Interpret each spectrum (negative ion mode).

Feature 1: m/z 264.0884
83.050: 3 = C5H7O-, 136.040: 18 = C7H6NO2-, 220.097: 4 = C12H14NO3- (loss of CO2), 246.077: 3 = C13H12NO4- (loss of H2O), 249.111: 2, 264.088: 100 = C13H14NO5- precursor
Call: Best ion formula, uncertain: C13H14NO5-. This spectrum alone may not be enough to confirm it. Energy setting: 15.
Ranked candidates for C13H15NO5 [M-H]-: 4-(5-carboxypentanoylamino)benzoic acid, O=C(O)CCCCC(=O)Nc1ccc(C(=O)O)cc1 0.36; 3-(5-carboxypentanoylamino)benzoic acid, O=C(O)CCCCC(=O)Nc1cccc(C(=O)O)c1 0.03; other 0.61

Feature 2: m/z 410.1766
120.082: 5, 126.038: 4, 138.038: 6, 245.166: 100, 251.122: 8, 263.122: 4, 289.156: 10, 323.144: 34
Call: Small ions: 120.082 C8H10N-. Formula candidates: C19H28N3O5S-, score 0.19. Energy setting: 40.

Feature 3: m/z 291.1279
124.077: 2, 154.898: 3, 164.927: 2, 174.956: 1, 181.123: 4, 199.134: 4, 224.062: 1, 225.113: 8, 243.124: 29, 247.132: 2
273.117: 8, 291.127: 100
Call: Losses from the precursor: H2O to 273.117, CH4S to 243.124. Formula candidates: C13H23O5S-, score 0.30. Energy setting: 20.

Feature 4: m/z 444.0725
96.959: 6, 113.023: 12, 116.927: 15, 175.024: 7, 193.035: 3, 229.951: 4, 269.175: 4, 282.055: 12, 345.155: 8, 399.074: 37 = C23H13NO6-•
400.082: 26 = C23H14NO6- (loss of CO2), 401.088: 8, 427.070: 4 = C24H13NO7-•, 444.072: 100 = C24H14NO8- precursor
Call: Best ion formula, uncertain: C24H14NO8-. Energy setting: 20.

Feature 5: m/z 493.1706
113.024: 12 = C5H5O3-, 175.025: 5 = C6H7O6-, 263.129: 5 = C15H19O4-, 285.111: 100 = C17H17O4-, 425.182: 37, 447.164: 52 = C23H27O9- (loss of CH2O2), 493.170: 15 = C24H29O11- precursor
Call: Best ion formula, uncertain: C24H29O11-. Energy setting: 20.

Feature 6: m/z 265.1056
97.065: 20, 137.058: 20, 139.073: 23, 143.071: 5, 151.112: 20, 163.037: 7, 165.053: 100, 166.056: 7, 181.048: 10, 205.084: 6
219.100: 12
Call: Losses from the precursor: CH2O2 to 219.100. Formula candidates: C12H16F3O3-, score 0.09. Energy setting: 50.

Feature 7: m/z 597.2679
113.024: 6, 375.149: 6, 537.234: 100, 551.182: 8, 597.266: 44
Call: Small ions: 113.024 C5H5O3-. Formula candidates: C28H41N2O12-, score 0.36. Energy setting: 25.

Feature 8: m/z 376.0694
79.957: 9, 238.046: 5, 296.112: 100 = C18H18NOS- (loss of SO3), 376.068: 8 = C18H18NO4S2- precursor
Call: Best ion formula, uncertain: C18H18NO4S2-. This scan alone may not settle the call. Energy setting: 30.
Ranked candidates for C18H19NO4S2 [M-H]-: CNCCC(c1cccs1)c1ccc2ccccc2c1OS(=O)(=O)O (in silico) 0.07; CNCCC(c1cccs1)c1ccc(OS(=O)(=O)O)c2ccccc12 (in silico) 0.03; other 0.90

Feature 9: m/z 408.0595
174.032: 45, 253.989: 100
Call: Formula candidates: C14H18NO11S-, score 0.33; C18H18NO6S2-, score 0.21. Energy setting: 25.

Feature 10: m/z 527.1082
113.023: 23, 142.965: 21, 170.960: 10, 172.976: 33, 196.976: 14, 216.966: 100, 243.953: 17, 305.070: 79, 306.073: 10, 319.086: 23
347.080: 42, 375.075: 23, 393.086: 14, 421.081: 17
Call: Formula candidates: C19H27O15S-, score 0.09. Energy setting: 30.

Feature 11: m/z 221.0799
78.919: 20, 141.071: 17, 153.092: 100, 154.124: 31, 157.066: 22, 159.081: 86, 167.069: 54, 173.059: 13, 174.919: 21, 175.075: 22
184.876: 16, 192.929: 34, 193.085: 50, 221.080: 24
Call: Losses from the precursor: CO to 193.085, CH2O2 to 175.075. Small ions: 141.071 C11H9-. Energy setting: 40.

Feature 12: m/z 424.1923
113.024: 11 = C5H5O3-, 120.012: 100 = C3H6NO2S-, 259.182: 21 = C16H23N2O-
Call: Best ion formula, uncertain: C20H30N3O5S-. Energy setting: 25.

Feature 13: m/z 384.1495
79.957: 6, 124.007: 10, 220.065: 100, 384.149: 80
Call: Formula candidates: C18H26NO6S-, score 0.64. The first would be C18H27NO6S as [M-H]-. Assuming C18H26NO6S-: assigned ions: 220.065 C8H14NO4S-, 124.007 C2H6NO3S-. Energy setting: 40.

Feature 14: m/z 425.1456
59.013: 8 = C2H3O2-, 85.029: 17 = C4H5O2-, 95.013: 11 = C5H3O2-, 113.024: 100 = C5H5O3-, 114.027: 30, 175.024: 66 = C6H7O6-, 176.028: 21, 177.029: 6, 193.035: 6 = C6H9O7-, 249.113: 20 = C14H17O4-
250.116: 33, 353.025: 9, 359.870: 6, 408.138: 7
Call: C20H25O10-; most likely C20H26O10 as [M-H]-. No structure assigned. Energy setting: 10.

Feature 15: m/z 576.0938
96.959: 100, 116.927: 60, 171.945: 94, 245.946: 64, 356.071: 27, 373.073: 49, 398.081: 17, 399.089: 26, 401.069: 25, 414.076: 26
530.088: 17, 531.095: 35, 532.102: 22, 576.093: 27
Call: Losses from the precursor: CO2 to 532.102, CH2O2 to 530.088. Energy setting: 30.

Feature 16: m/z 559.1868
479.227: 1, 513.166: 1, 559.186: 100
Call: Composition C25H35O12S-; not identified further. This scan alone may not settle the call. Energy setting: 10.

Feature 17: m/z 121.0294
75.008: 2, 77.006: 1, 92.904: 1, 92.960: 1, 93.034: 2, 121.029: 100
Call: C7H5O2-; most likely C7H6O2 as [M-H]-. No structure assigned. Energy setting: 15.

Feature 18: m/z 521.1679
113.024: 2 = C5H5O3-, 175.025: 4 = C6H7O6-, 304.914: 1, 345.062: 1 = C17H13O8-, 384.936: 1, 453.177: 1, 521.168: 100 = C25H29O12- precursor
Call: Best ion formula, uncertain: C25H29O12-. Energy setting: 10.

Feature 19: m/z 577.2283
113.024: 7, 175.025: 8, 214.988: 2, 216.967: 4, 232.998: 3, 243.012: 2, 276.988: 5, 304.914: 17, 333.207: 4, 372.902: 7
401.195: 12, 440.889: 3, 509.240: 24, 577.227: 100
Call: Losses from the precursor: C6H8O6 to 401.195. Small ions: 113.024 C5H5O3-. Possible markers: 113.024 (hexuronic acid or hexose fragment). Energy setting: 15.

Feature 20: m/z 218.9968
79.957: 1, 137.024: 1 = C7H5O3- (loss of H2O3S), 139.040: 3 = C7H7O3- (loss of SO3), 172.977: 1, 174.878: 1, 218.997: 100 = C7H7O6S- precursor
Call: C7H7O6S-; most likely C7H8O6S as [M-H]-. No structure assigned. Energy setting: 10.
Ranked candidates for C7H8O6S [M-H]-: 2,3,6-trihydroxy-4-methylbenzenesulfonic acid, Cc1cc(O)c(S(=O)(=O)O)c(O)c1O 0.09; ethyl maltol sulfate, CCc1occc(=O)c1OS(=O)(=O)O 0.06; other 0.85

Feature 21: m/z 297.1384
96.960: 1 = HO4S-, 166.924: 1, 229.145: 1 = C12H21O4- (loss of H4O2S), 297.138: 100 = C12H25O6S- precursor
Call: C12H25O6S-; most likely C12H26O6S as [M-H]-. No structure assigned. This scan alone may not settle the call. Energy setting: 20.

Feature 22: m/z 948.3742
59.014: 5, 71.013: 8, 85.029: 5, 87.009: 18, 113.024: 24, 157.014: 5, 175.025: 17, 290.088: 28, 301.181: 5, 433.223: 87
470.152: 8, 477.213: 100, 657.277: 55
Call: Small ions: 113.024 C5H5O3-, 87.009 C3H3O3-, 85.029 C4H5O2-, 71.013 C3H3O2-. Possible markers: 113.024 (hexuronic acid or hexose fragment). Energy setting: 25.

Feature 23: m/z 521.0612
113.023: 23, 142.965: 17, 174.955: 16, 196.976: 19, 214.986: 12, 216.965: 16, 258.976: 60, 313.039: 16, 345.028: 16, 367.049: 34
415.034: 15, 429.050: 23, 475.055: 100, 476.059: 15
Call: Losses from the precursor: CH2O2 to 475.055, C6H8O6 to 345.028. Formula candidates: C23H21O10S2-, score 0.29. Energy setting: 25.

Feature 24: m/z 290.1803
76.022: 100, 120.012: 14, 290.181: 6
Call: Formula candidates: C14H28NO3S-, score 0.72. The first would be C14H29NO3S as [M-H]-. Assuming C14H28NO3S-: assigned ions: 120.012 C3H6NO2S-, 76.022 C2H6NS-. Energy setting: 20.

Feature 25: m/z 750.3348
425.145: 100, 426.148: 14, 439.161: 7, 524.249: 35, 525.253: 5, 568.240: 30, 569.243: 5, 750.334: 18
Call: Formula candidates: C37H52NO15-, score 0.26. Energy setting: 10.

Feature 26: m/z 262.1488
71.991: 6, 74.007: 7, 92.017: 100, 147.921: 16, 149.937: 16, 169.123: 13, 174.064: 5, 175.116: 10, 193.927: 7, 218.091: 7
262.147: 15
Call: Formula candidates: C12H24NO3S-, score 0.46. Energy setting: 15.

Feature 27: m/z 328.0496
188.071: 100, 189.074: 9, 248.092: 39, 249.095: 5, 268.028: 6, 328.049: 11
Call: Losses from the precursor: SO3 to 248.092. Formula candidates: C13H14NO7S-, score 0.76. The first would be C13H15NO7S as [M-H]-. Assuming C13H14NO7S-: main product ions: 268.028 C11H10NO5S-, 248.092 C13H14NO4-, 188.071 C11H10NO2-. Energy setting: 25.

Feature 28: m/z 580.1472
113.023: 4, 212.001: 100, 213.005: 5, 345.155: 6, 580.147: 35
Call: Formula candidates: C26H30NO12S-, score 0.10. Energy setting: 20.

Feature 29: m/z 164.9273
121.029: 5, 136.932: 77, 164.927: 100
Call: Likely inorganic or metal-containing ion. Energy setting: 10.

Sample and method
Species named by the depositors: Homo sapiens
Title: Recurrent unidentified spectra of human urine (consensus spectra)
